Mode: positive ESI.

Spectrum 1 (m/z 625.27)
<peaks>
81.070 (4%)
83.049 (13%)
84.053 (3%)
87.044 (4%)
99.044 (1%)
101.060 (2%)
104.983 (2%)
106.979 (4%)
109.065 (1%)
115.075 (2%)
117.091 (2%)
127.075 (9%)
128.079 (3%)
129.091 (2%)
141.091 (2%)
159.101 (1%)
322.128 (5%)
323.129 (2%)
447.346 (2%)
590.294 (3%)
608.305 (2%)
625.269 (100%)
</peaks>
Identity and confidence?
Fragments with one fitting formula: 141.091 C8H13O2+, 129.091 C7H13O2+, 127.075 C7H11O2+, 117.091 C6H13O2+, 115.075 C6H11O2+, 109.065 C7H9O+, 101.060 C5H9O2+, 87.044 C4H7O2+, 83.049 C5H7O+, 81.070 C6H9+. Elutes at 7.5 min.

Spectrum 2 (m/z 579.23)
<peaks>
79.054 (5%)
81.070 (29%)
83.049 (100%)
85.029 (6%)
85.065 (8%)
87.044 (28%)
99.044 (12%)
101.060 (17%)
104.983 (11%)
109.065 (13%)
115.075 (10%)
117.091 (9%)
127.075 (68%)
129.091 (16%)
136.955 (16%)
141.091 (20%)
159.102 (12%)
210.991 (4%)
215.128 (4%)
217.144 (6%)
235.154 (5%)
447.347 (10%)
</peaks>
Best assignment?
Fragments with one fitting formula: 127.075 C7H11O2+, 117.091 C6H13O2+, 115.075 C6H11O2+, 109.065 C7H9O+, 101.060 C5H9O2+, 99.044 C5H7O2+, 87.044 C4H7O2+, 85.065 C5H9O+, 85.029 C4H5O2+, 83.049 C5H7O+, 81.070 C6H9+, 79.054 C6H7+. Elutes at 7.5 min.

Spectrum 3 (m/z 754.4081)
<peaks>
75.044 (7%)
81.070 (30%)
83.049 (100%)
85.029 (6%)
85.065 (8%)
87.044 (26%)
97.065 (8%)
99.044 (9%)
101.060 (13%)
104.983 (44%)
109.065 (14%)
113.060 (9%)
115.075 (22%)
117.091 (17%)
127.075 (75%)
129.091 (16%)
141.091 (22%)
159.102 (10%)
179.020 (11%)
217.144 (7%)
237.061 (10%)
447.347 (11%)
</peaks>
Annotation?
Fragments with one fitting formula: 159.102 C8H15O3+, 141.091 C8H13O2+, 127.075 C7H11O2+, 115.075 C6H11O2+, 109.065 C7H9O+, 101.060 C5H9O2+, 97.065 C6H9O+, 87.044 C4H7O2+, 85.065 C5H9O+, 85.029 C4H5O2+, 83.049 C5H7O+, 81.070 C6H9+, 75.044 C3H7O2+. Elutes at 7.5 min.

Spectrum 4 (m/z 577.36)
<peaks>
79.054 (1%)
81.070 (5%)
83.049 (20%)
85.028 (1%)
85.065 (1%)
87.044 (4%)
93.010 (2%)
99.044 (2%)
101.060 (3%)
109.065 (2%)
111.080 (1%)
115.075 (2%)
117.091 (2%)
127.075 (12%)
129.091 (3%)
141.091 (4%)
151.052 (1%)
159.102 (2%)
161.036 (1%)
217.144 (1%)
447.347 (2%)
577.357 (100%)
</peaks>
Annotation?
Fragments with one fitting formula: 159.102 C8H15O3+, 127.075 C7H11O2+, 115.075 C6H11O2+, 111.080 C7H11O+, 109.065 C7H9O+, 101.060 C5H9O2+, 99.044 C5H7O2+, 87.044 C4H7O2+, 85.065 C5H9O+, 83.049 C5H7O+, 81.070 C6H9+. Elutes at 7.5 min.

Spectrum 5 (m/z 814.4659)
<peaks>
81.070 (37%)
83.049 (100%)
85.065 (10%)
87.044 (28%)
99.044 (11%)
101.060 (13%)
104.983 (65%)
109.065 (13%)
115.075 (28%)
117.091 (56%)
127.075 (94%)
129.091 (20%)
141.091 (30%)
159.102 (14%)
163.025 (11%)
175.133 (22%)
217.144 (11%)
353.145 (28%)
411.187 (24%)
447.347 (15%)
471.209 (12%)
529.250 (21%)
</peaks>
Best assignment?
Fragments with one fitting formula: 159.102 C8H15O3+, 141.091 C8H13O2+, 127.075 C7H11O2+, 117.091 C6H13O2+, 115.075 C6H11O2+, 109.065 C7H9O+, 101.060 C5H9O2+, 99.044 C5H7O2+, 87.044 C4H7O2+, 85.065 C5H9O+, 83.049 C5H7O+, 81.070 C6H9+. Elutes at 7.6 min.

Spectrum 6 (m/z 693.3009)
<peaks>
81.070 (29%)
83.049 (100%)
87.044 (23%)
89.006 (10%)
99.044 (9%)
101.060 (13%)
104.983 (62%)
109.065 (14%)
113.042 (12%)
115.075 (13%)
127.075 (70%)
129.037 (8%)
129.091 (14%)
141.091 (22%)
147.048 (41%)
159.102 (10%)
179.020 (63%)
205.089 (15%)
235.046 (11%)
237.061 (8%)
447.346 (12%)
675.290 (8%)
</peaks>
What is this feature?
Fragments with one fitting formula: 159.102 C8H15O3+, 129.091 C7H13O2+, 127.075 C7H11O2+, 115.075 C6H11O2+, 109.065 C7H9O+, 101.060 C5H9O2+, 99.044 C5H7O2+, 87.044 C4H7O2+, 83.049 C5H7O+, 81.070 C6H9+. Elutes at 7.6 min.

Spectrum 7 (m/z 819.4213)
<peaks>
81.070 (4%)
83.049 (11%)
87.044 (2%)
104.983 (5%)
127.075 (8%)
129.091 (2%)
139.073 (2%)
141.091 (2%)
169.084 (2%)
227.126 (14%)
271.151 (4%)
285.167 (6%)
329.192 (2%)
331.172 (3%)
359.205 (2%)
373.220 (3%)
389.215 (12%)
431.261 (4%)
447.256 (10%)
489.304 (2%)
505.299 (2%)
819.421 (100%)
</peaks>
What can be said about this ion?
Fragments with one fitting formula: 127.075 C7H11O2+, 87.044 C4H7O2+, 83.049 C5H7O+, 81.070 C6H9+. Elutes at 7.6 min.

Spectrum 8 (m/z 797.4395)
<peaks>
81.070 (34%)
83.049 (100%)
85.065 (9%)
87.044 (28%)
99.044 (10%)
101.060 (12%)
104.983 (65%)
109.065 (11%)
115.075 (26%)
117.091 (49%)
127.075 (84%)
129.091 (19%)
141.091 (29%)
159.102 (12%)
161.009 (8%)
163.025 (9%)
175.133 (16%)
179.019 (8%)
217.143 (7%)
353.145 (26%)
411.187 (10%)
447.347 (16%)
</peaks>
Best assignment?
Fragments with one fitting formula: 159.102 C8H15O3+, 127.075 C7H11O2+, 109.065 C7H9O+, 101.060 C5H9O2+, 87.044 C4H7O2+, 85.065 C5H9O+, 83.049 C5H7O+, 81.070 C6H9+. Elutes at 7.6 min.

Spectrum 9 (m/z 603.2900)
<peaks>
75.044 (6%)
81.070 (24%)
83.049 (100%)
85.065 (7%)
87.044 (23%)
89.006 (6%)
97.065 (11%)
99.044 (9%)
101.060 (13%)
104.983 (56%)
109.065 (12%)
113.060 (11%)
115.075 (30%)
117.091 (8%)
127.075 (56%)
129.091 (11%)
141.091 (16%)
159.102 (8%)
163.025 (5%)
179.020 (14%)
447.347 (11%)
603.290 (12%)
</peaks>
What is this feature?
Fragments with one fitting formula: 127.075 C7H11O2+, 117.091 C6H13O2+, 115.075 C6H11O2+, 113.060 C6H9O2+, 109.065 C7H9O+, 101.060 C5H9O2+, 99.044 C5H7O2+, 97.065 C6H9O+, 87.044 C4H7O2+, 85.065 C5H9O+, 83.049 C5H7O+, 81.070 C6H9+, 75.044 C3H7O2+. Elutes at 7.6 min.

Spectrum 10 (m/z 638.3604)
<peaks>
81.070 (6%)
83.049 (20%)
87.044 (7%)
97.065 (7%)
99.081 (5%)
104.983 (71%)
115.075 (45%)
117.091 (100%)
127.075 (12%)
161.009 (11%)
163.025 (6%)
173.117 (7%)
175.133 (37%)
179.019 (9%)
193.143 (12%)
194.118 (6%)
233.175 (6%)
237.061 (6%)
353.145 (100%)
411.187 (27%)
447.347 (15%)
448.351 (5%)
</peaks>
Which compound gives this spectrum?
Fragments with one fitting formula: 127.075 C7H11O2+, 115.075 C6H11O2+, 99.081 C6H11O+, 97.065 C6H9O+, 87.044 C4H7O2+, 83.049 C5H7O+, 81.070 C6H9+. Elutes at 7.6 min.

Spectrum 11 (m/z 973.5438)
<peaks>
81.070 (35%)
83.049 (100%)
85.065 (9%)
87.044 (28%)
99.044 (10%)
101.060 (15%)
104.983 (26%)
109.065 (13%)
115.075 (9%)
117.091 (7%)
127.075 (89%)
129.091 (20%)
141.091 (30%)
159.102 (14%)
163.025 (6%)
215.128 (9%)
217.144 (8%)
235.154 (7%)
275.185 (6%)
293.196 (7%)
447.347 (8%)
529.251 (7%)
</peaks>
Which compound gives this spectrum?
Fragments with one fitting formula: 159.102 C8H15O3+, 141.091 C8H13O2+, 129.091 C7H13O2+, 127.075 C7H11O2+, 117.091 C6H13O2+, 115.075 C6H11O2+, 109.065 C7H9O+, 101.060 C5H9O2+, 99.044 C5H7O2+, 87.044 C4H7O2+, 85.065 C5H9O+, 83.049 C5H7O+, 81.070 C6H9+. Elutes at 7.7 min.

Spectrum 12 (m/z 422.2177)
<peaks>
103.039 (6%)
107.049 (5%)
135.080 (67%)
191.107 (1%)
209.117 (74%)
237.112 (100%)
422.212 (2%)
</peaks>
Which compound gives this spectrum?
Fragments with one fitting formula: 103.039 C4H7O3+. Elutes at 7.7 min.

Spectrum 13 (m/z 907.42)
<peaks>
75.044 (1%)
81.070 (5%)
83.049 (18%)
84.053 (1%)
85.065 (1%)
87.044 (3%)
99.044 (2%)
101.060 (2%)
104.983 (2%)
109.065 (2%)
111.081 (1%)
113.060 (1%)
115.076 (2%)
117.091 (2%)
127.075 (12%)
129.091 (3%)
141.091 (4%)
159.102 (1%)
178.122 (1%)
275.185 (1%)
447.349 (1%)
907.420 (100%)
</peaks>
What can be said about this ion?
Fragments with one fitting formula: 141.091 C8H13O2+, 129.091 C7H13O2+, 127.075 C7H11O2+, 117.091 C6H13O2+, 115.076 C6H11O2+, 101.060 C5H9O2+, 99.044 C5H7O2+, 87.044 C4H7O2+, 85.065 C5H9O+, 83.049 C5H7O+, 81.070 C6H9+. Elutes at 7.8 min.

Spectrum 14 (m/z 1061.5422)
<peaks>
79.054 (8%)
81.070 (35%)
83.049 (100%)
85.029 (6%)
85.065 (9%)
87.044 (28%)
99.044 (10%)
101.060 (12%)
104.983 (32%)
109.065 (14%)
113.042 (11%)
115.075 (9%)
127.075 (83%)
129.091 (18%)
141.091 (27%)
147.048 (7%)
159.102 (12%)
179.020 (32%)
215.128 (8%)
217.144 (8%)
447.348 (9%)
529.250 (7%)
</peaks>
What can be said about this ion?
Fragments with one fitting formula: 159.102 C8H15O3+, 141.091 C8H13O2+, 129.091 C7H13O2+, 127.075 C7H11O2+, 115.075 C6H11O2+, 109.065 C7H9O+, 101.060 C5H9O2+, 99.044 C5H7O2+, 87.044 C4H7O2+, 85.065 C5H9O+, 85.029 C4H5O2+, 83.049 C5H7O+, 81.070 C6H9+, 79.054 C6H7+. Elutes at 7.8 min.

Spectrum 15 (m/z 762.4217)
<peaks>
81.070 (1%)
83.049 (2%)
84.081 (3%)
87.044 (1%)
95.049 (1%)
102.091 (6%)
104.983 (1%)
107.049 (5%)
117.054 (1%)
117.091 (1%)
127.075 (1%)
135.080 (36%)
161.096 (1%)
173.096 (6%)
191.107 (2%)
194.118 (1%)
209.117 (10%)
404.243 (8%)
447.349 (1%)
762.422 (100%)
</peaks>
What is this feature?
Fragments with one fitting formula: 135.080 C9H11O+, 107.049 C7H7O+, 102.091 C5H12NO+, 84.081 C5H10N+, 83.049 C5H7O+. Elutes at 7.8 min.

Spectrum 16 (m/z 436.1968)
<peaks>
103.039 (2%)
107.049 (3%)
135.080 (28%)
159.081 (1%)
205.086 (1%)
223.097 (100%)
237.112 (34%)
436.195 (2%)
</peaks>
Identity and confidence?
Fragments with one fitting formula: 135.080 C9H11O+. Elutes at 7.9 min.

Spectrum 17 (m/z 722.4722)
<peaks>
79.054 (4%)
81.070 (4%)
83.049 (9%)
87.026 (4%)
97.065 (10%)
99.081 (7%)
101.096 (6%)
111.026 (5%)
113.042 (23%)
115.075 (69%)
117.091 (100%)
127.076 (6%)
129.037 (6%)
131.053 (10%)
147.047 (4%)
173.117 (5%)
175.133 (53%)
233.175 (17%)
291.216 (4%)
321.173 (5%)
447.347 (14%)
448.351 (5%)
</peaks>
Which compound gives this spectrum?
Fragments with one fitting formula: 127.076 C7H11O2+, 117.091 C6H13O2+, 115.075 C6H11O2+, 101.096 C6H13O+, 99.081 C6H11O+, 97.065 C6H9O+, 83.049 C5H7O+. Elutes at 8.0 min.

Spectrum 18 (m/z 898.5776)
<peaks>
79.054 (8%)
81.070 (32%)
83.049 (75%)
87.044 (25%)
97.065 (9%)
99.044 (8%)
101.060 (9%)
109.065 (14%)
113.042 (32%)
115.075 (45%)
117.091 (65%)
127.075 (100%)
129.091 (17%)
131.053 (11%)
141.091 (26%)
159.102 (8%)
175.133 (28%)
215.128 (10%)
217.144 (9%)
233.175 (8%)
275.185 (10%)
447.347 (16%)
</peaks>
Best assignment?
Fragments with one fitting formula: 159.102 C8H15O3+, 141.091 C8H13O2+, 129.091 C7H13O2+, 127.075 C7H11O2+, 117.091 C6H13O2+, 115.075 C6H11O2+, 109.065 C7H9O+, 101.060 C5H9O2+, 99.044 C5H7O2+, 97.065 C6H9O+, 87.044 C4H7O2+, 83.049 C5H7O+, 81.070 C6H9+, 79.054 C6H7+. Elutes at 8.0 min.

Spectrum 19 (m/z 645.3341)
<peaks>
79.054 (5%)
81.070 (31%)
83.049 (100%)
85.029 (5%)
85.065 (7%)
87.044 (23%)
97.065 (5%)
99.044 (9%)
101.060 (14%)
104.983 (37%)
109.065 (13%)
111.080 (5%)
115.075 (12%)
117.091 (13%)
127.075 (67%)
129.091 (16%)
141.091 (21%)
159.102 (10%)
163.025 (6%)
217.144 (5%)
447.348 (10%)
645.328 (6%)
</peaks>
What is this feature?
Fragments with one fitting formula: 159.102 C8H15O3+, 141.091 C8H13O2+, 127.075 C7H11O2+, 117.091 C6H13O2+, 115.075 C6H11O2+, 109.065 C7H9O+, 101.060 C5H9O2+, 99.044 C5H7O2+, 87.044 C4H7O2+, 85.065 C5H9O+, 83.049 C5H7O+, 81.070 C6H9+. Elutes at 8.0 min.

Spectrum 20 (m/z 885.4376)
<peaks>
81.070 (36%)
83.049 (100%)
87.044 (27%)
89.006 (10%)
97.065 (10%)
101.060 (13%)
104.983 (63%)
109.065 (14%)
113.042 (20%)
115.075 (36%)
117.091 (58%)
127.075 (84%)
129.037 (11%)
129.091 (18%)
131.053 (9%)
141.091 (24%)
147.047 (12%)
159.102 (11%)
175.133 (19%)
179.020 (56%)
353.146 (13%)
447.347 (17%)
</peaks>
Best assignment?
Fragments with one fitting formula: 159.102 C8H15O3+, 141.091 C8H13O2+, 127.075 C7H11O2+, 117.091 C6H13O2+, 115.075 C6H11O2+, 109.065 C7H9O+, 101.060 C5H9O2+, 97.065 C6H9O+, 87.044 C4H7O2+, 83.049 C5H7O+, 81.070 C6H9+. Elutes at 8.0 min.

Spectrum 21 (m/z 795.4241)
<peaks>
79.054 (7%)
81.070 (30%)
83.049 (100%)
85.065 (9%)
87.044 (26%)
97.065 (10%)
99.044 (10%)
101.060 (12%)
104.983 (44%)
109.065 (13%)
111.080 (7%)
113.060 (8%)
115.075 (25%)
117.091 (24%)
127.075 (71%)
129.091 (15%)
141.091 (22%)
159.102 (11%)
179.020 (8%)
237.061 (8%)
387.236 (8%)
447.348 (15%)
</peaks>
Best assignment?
Fragments with one fitting formula: 159.102 C8H15O3+, 141.091 C8H13O2+, 129.091 C7H13O2+, 127.075 C7H11O2+, 117.091 C6H13O2+, 115.075 C6H11O2+, 113.060 C6H9O2+, 111.080 C7H11O+, 109.065 C7H9O+, 101.060 C5H9O2+, 99.044 C5H7O2+, 97.065 C6H9O+, 87.044 C4H7O2+, 85.065 C5H9O+, 83.049 C5H7O+, 81.070 C6H9+, 79.054 C6H7+. Elutes at 8.0 min.

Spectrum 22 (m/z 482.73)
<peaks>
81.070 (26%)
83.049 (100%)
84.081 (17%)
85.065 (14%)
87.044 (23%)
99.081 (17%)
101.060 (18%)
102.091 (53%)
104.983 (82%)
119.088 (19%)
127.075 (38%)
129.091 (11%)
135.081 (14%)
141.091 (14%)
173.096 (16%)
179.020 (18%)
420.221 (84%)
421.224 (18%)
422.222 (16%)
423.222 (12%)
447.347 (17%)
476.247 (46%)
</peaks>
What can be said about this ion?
Fragments with one fitting formula: 135.081 C9H11O+, 127.075 C7H11O2+, 102.091 C5H12NO+, 101.060 C5H9O2+, 99.081 C6H11O+, 87.044 C4H7O2+, 85.065 C5H9O+, 84.081 C5H10N+, 83.049 C5H7O+, 81.070 C6H9+. Possible markers: 84.081 (lysine or pipecolate immonium). Elutes at 8.0 min.

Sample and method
Source given for the study: environmental samples
Mass spectrometer: Q Exactive
Preparation in this study: Dissolved organic matter extracted by solid phase extraction (PPL); untargeted LC-MS/MS on a Q Exactive.
Extract: solid phase extraction PPL
Material: coral reef dissolved organic matter (PPL extract)
Setting: coral reef incubation experiment
Dataset: Coral reef DOM - REACTOME Hawaii 2017
